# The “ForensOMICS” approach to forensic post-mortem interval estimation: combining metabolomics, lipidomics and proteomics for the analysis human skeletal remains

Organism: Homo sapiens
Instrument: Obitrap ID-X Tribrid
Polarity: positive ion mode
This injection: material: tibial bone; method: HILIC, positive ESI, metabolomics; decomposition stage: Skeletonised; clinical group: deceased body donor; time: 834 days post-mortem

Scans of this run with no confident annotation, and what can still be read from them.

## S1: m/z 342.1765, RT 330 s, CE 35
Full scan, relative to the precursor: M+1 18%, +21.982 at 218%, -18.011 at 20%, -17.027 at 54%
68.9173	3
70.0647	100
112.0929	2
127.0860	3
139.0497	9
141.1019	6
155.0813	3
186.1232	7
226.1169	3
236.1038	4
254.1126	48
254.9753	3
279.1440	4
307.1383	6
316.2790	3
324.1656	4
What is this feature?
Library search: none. Formula: undetermined.

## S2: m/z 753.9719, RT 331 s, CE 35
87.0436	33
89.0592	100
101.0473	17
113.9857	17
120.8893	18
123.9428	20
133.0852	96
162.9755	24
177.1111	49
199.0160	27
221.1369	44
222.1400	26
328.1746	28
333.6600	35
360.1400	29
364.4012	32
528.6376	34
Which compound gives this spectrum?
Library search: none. Formula: undetermined. The spectrum may be mixed.

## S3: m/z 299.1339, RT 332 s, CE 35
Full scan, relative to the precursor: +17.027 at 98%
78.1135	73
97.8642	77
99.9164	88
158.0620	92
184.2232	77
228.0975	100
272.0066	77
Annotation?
Ion formula probably C12H19N4O5+. A better scan would help confirm this. Much of the strong signal is not assigned to this ion.

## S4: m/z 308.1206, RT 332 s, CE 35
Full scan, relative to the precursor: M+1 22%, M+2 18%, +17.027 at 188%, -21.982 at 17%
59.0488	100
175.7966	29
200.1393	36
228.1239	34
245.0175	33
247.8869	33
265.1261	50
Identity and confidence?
Ion formula probably C12H19N3NaO5+. This ion alone may not settle the call.

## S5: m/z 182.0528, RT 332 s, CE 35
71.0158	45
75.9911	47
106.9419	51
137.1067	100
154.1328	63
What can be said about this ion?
Ion formula probably C5H9N3NaO3+. This ion alone may not settle the call.

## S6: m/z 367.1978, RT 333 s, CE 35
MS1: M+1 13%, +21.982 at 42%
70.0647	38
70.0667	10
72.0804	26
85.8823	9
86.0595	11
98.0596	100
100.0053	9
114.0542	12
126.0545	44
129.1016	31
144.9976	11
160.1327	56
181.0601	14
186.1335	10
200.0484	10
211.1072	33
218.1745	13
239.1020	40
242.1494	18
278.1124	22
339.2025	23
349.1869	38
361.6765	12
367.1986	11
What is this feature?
Likely formula C17H26N4O5 ([M+H]+, ion C17H27N4O5+).
Candidates for C17H26N4O5 [M+H]+, with the chance of each: O=CN1CCCC1C(=O)N1CC(O)CC1C(=O)NCC(=O)N1CCCC1 (in silico), p=0.19 | not listed, p=0.81
Peaks: 70.0647 = C4H8N+ | 72.0804 = C4H10N+ | 86.0595 = C4H8NO+ | 98.0596 = C5H8NO+ | 114.0542 = C5H8NO2+ | 126.0545 = C6H8NO2+ | 129.1016 = C6H13N2O+ | 160.1327 = C8H18NO2+ | 181.0601 = C8H9N2O3+ | 211.1072 = C10H15N2O3+ | 218.1745 = C11H24NO3+ | 239.1020 = C11H15N2O4+ | 242.1494 = C11H20N3O3+ | 278.1124 = C13H16N3O4+ (C4H11NO lost) | 367.1986 = precursor

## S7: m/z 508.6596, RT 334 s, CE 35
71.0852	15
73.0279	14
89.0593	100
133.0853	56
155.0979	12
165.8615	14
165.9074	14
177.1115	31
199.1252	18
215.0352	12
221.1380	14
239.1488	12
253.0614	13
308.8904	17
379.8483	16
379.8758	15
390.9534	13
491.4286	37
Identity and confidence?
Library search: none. Formula: undetermined. The spectrum may be mixed.

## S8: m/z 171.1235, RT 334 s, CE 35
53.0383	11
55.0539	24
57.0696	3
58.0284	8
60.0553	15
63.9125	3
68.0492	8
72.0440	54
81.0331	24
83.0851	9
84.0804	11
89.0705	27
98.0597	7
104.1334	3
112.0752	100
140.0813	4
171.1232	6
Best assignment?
Likely formula C7H14N4O ([M+H]+, ion C7H15N4O+). The spectrum may be mixed.
Peaks: 53.0383 = C4H5+ | 55.0539 = C4H7+ | 58.0284 = C2H4NO+ | 68.0492 = C4H6N+ | 72.0440 = C3H6NO+ (C4H9N3 lost) | 81.0331 = C5H5O+ (C2H10N4 lost) | 84.0804 = C5H10N+ (C2H5N3O lost) | 89.0705 = C3H9N2O+ (C4H6N2 lost) | 98.0597 = C5H8NO+ (C2H7N3 lost) | 112.0752 = C6H10NO+ (CH5N3 lost) | 140.0813 = C6H10N3O+ (CH5N lost) | 171.1232 = precursor

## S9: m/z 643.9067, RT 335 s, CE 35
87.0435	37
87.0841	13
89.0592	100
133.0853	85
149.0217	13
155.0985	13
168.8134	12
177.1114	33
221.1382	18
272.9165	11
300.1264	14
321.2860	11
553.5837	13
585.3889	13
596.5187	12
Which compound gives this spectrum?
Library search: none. Formula: undetermined. The spectrum may be mixed.

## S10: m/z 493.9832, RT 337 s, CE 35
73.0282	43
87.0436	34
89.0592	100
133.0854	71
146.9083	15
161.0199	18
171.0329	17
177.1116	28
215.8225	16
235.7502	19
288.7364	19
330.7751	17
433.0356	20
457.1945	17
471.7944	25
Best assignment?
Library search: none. Formula: undetermined. The spectrum may be mixed.

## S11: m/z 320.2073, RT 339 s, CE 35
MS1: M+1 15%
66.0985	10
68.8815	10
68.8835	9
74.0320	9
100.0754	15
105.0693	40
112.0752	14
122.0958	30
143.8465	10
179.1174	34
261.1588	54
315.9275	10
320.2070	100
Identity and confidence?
Likely formula C16H25N5O2 ([M+H]+, ion C16H26N5O2+). Class: Carboxylic acids and derivatives.
Candidates for C16H25N5O2 [M+H]+, with the chance of each: NC(N)=NCCCCC(=O)NCC(=O)NCCc1ccccc1 (in silico), p=0.16 | not listed, p=0.84
Peaks: 100.0754 = C5H10NO+ | 105.0693 = C8H9+ | 112.0752 = C6H10NO+ | 122.0958 = C8H12N+ | 179.1174 = C10H15N2O+ | 261.1588 = C15H21N2O2+ (CH5N3 lost) | 320.2070 = precursor

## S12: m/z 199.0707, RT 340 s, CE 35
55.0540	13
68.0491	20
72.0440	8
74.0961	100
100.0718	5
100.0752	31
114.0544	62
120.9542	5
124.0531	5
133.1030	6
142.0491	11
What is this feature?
Composition C8H11N2O4+; not identified further. A better scan would help confirm this. The spectrum may be mixed.
Peaks: 55.0540 = C4H7+ | 68.0491 = C4H6N+ | 72.0440 = C3H6NO+ | 100.0752 = C5H10NO+ (C3HNO3 lost) | 114.0544 = C5H8NO2+ (C3H3NO2 lost) | 142.0491 = C6H8NO3+ (C2H3NO lost)

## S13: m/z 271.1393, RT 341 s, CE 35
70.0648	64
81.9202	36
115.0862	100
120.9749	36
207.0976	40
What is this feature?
Likely formula C11H18N4O4 ([M+H]+, ion C11H19N4O4+).
Candidates for C11H18N4O4 [M+H]+, with the chance of each: C=C(N)C(=O)NC(CO)C(=O)N1CCCC1C(N)=O (in silico), p=0.17 | CCC1NC(=O)CNC(=O)CNC(=O)C(C)NC1=O (in silico), p=0.03 | not listed, p=0.80
Peaks: 70.0648 = C4H8N+ | 115.0862 = C5H11N2O+

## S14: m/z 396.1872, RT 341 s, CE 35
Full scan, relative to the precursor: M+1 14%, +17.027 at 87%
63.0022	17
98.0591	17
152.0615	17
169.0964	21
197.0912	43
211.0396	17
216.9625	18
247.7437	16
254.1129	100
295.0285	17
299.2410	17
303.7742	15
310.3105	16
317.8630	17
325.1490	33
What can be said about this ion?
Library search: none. Formula: undetermined.

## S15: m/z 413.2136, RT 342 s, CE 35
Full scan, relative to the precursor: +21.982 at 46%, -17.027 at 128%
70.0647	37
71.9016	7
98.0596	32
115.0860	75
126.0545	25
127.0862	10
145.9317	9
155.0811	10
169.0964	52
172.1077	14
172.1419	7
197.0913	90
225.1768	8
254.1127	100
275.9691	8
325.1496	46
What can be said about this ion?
Ion formula probably C17H29N6O6+.
Candidates for C17H28N6O6 [M+H]+, with the chance of each: CC(NC(=O)C(C)NC(=O)CNC(=O)C(C)NC(=O)C1CCCN1C=O)C(N)=O (in silico), p=0.20 | not listed, p=0.80
Peaks: 70.0647 = C4H8N+ | 98.0596 = C5H8NO+ | 115.0860 = C5H11N2O+ | 126.0545 = C6H8NO2+ | 127.0862 = C6H11N2O+ | 155.0811 = C7H11N2O2+ | 169.0964 = C8H13N2O2+ | 172.1077 = C7H14N3O2+ | 197.0913 = C9H13N2O3+ | 254.1127 = C11H16N3O4+ | 325.1496 = C14H21N4O5+ (C3H8N2O lost)

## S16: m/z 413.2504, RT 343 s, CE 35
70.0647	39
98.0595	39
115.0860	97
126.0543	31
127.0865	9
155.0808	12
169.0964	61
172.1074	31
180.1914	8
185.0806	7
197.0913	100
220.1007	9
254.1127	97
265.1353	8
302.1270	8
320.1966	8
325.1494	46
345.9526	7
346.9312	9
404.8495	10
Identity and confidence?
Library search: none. Formula: undetermined. The spectrum may be mixed.
